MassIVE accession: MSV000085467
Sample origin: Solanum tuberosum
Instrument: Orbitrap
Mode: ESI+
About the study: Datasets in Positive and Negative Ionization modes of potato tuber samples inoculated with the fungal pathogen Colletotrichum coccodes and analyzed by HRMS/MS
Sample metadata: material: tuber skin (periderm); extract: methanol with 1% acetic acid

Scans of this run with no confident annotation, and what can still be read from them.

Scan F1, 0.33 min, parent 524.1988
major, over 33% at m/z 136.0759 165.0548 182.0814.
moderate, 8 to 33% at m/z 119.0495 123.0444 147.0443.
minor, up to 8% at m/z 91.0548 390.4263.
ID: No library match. Tentative formulas, best first: C21H34NO14+ (score 0.51, explains 97%). Top candidate: [M+NH4]+ of C21H30O14. Under C21H34NO14+: fragment formulas: 182.0814 C9H12NO3+, 165.0548 C9H9O3+, 147.0443 C9H7O2+, 123.0444 C7H7O2+, 119.0495 C8H7O+.

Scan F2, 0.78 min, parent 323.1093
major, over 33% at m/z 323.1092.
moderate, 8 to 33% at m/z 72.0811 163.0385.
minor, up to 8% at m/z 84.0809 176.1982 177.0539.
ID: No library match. No confident formula. By mass alone: 84.0809 C5H10N+, 72.0811 C4H10N+.

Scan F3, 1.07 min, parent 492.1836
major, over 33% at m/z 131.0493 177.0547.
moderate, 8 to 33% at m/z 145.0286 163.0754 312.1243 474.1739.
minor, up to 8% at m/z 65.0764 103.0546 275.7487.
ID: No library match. Tentative formulas, best first: C31H26NO5+ (score 0.27, explains 92%); C19H30N3O12+ (score 0.26, explains 92%); C28H30NO5S+ (score 0.23, explains 92%). Losses from the precursor: H2O to 474.1739.
